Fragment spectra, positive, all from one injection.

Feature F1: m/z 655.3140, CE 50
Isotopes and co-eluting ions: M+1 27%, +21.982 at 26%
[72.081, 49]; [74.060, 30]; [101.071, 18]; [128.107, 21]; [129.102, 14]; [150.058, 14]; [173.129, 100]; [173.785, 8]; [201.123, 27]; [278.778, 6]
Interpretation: Low-mass fragments fit 173.129 C8H17N2O2+, 129.102 C6H13N2O+, 128.107 C7H14NO+, 101.071 C4H9N2O+, 74.060 C3H8NO+, 72.081 C4H10N+. RT 363 s.

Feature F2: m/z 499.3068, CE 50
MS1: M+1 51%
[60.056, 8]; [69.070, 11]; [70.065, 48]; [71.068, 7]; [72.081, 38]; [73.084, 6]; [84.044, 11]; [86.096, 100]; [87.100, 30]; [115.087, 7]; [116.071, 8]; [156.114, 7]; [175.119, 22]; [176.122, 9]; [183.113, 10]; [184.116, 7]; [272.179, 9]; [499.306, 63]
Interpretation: Best ion formula, uncertain: C22H40N7O6+. Class: Polypeptides. What was isolated is the M+1 isotope of that ion. (p = 0.90). RT 364 s.

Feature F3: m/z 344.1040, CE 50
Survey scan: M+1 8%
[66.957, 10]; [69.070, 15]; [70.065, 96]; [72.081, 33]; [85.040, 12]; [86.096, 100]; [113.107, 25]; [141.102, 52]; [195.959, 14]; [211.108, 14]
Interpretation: Ion C12H23KN3O4S+, likely [M+K]+ of C12H23N3O4S; structure open. Class: Carboxylic acids and derivatives. This ion alone may not settle the call. (p = 0.87). RT 364 s.
Assigned peaks: 66.957 CKO+; 69.070 C5H9+; 70.065 C4H8N+; 72.081 C4H10N+; 85.040 C3H5N2O+; 86.096 C5H12N+; 113.107 C6H13N2+; 141.102 C7H13N2O+; 195.959 C6H5KO3S+•; 211.108 C10H15N2O3+

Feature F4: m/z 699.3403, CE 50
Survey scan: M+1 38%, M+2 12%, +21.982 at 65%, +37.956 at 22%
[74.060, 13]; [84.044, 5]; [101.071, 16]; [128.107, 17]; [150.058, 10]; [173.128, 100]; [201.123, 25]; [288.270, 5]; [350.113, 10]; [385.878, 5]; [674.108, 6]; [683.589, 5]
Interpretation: Best ion formula, uncertain: C28H55N6O10S2+. (p = 0.80). RT 365 s.
Ranked candidates for C14H27N3O5S [2M+H]+: Thr-Val-Met, CSCCC(NC(=O)C(NC(=O)C(N)C(C)O)C(C)C)C(=O)O (30%); none of these (70%)
Assigned peaks: 74.060 C3H8NO+; 84.044 C4H6NO+; 101.071 C4H9N2O+; 128.107 C7H14NO+; 150.058 C5H12NO2S+; 173.128 C8H17N2O2+; 201.123 C9H17N2O3+

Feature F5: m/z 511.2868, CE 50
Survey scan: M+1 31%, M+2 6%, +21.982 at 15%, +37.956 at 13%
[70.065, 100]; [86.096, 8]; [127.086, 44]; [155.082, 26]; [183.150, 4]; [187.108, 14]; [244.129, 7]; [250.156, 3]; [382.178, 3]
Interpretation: Best ion formula, uncertain: C23H39N6O7+. (p = 0.58). RT 365 s.
Ranked candidates for C23H38N6O7 [M+H]+: CC(C)CC(NC(=O)C1CCCN1C(=O)CN)C(=O)NCC(=O)N1CCCC1C(=O)NC(C)C(=O)O (in silico) (10%); none of these (90%)
Assigned peaks: 70.065 C4H8N+; 86.096 C5H12N+; 127.086 C6H11N2O+; 155.082 C7H11N2O2+; 187.108 C8H15N2O3+; 244.129 C10H18N3O4+

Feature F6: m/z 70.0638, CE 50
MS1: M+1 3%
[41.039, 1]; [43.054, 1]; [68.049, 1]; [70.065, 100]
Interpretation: Best ion formula, uncertain: C4H8N+. (p = 0.88). RT 365 s.
Assigned peaks: 41.039 C3H5+; 43.054 C3H7+; 70.065 precursor

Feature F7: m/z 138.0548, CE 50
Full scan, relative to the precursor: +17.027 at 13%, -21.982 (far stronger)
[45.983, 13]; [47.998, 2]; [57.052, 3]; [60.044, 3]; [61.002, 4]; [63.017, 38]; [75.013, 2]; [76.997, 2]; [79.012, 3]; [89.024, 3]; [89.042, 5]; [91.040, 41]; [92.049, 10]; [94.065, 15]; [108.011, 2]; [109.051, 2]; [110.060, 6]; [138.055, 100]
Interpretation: The ion is C7H8NO2+. RT 365 s.

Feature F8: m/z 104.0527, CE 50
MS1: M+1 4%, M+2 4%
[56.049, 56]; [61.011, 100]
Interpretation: The ion is C4H10NS+. Possibly formed in the source. (p = 1.00). RT 366 s.
Assigned peaks: 56.049 C3H6N+; 61.011 C2H5S+

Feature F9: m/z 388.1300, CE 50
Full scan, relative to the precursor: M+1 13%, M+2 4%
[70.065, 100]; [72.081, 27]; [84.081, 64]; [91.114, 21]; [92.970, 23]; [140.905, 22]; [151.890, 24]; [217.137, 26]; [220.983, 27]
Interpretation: [M+K]+ of C14H27N3O5S; a weak lead is Thr-Val-Met, CSCCC(NC(=O)C(NC(=O)C(N)C(C)O)C(C)C)C(=O)O or something close to it. Class: Carboxylic acids and derivatives. This ion alone may not settle the call. (p = 0.62). RT 367 s.
Assigned peaks: 70.065 C4H8N+; 72.081 C4H10N+; 84.081 C5H10N+; 217.137 C10H21N2OS+

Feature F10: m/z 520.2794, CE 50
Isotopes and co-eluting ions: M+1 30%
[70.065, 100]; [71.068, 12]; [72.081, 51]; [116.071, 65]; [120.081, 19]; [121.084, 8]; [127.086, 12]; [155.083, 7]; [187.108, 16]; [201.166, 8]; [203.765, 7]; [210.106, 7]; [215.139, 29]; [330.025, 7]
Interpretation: Ranked ion formulas (unconfirmed): C22H42N5O7S+ (70% of fragment height). Low-mass fragments fit 127.086 C6H11N2O+, 116.071 C5H10NO2+, 72.081 C4H10N+, 70.065 C4H8N+. RT 367 s.

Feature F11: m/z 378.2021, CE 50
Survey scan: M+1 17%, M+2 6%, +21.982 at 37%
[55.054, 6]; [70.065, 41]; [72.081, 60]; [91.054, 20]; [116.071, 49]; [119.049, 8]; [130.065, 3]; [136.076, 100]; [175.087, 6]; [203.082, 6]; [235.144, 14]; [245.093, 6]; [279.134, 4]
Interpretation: [M+H]+ of C19H27N3O5; a weak lead is Val-Tyr-Pro, CC(C)C(N)C(=O)NC(Cc1ccc(O)cc1)C(=O)N1CCCC1C(=O)O or something close to it. Class: Carboxylic acids and derivatives. (p = 0.52). RT 367 s.
Ranked candidates for C19H27N3O5 [M+H]+: Val-Tyr-Pro, CC(C)C(N)C(=O)NC(Cc1ccc(O)cc1)C(=O)N1CCCC1C(=O)O (52%); Tyr-Val-Pro, CC(C)C(NC(=O)C(N)Cc1ccc(O)cc1)C(=O)N1CCCC1C(=O)O (5%); none of these (43%)
Assigned peaks: 55.054 C4H7+; 70.065 C4H8N+; 72.081 C4H10N+; 91.054 C7H7+; 116.071 C5H10NO2+; 119.049 C8H7O+; 136.076 C8H10NO+; 175.087 C10H11N2O+; 203.082 C11H11N2O2+; 235.144 C13H19N2O2+; 245.093 C13H13N2O3+

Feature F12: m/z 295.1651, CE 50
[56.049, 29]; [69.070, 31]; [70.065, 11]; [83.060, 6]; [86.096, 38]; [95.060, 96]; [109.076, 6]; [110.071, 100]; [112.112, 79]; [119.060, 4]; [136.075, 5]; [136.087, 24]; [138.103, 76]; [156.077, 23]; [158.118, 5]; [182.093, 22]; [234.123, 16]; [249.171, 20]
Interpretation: The ion is C15H23N2O4+. Class: Carboxylic acids and derivatives. (p = 1.00) The spectrum may be mixed. RT 367 s.
Assigned peaks: 56.049 C3H6N+; 69.070 C5H9+; 70.065 C4H8N+; 83.060 C4H7N2+; 86.096 C5H12N+; 95.060 C5H7N2+; 109.076 C6H9N2+; 112.112 C7H14N+; 136.075 C8H10NO+; 158.118 C8H16NO2+; 182.093 C10H14O3+•

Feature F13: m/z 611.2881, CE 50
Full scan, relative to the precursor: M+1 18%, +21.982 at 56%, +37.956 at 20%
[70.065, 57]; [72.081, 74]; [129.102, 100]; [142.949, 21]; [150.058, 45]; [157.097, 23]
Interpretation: Best ion formula, uncertain: C24H47N6O8S2+. (p = 0.67). RT 367 s.
Ranked candidates for C12H23N3O4S [2M+H]+: Gly-Val-Met, CSCCC(NC(=O)C(NC(=O)CN)C(C)C)C(=O)O (30%); none of these (70%)
Assigned peaks: 70.065 C4H8N+; 72.081 C4H10N+; 129.102 C6H13N2O+; 142.949 C4HNOS2+•; 150.058 C5H12NO2S+; 157.097 C7H13N2O2+

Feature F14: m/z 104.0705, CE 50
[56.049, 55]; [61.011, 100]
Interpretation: Ion C4H10NO2+, likely [M+H]+ of C4H9NO2; structure open. Some main peaks are unassigned, so the spectrum may be mixed. The spectrum may be mixed. RT 367 s.

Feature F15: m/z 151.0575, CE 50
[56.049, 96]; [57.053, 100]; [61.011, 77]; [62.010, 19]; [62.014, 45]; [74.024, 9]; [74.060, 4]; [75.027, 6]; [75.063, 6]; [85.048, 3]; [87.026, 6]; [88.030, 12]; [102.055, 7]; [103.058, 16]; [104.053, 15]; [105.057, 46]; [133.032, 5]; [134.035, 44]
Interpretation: Low-mass fragments fit 74.024 C2H4NO2+, 56.049 C3H6N+. The spectrum may be mixed. RT 368 s.

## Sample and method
Organism or sample type: Escherichia coli
MS platform: Thermo Orbitrap Exploris 240
Time: 2 h
Strain: clinical isolate
Dose: 4x MIC
Material: culture supernatant
Data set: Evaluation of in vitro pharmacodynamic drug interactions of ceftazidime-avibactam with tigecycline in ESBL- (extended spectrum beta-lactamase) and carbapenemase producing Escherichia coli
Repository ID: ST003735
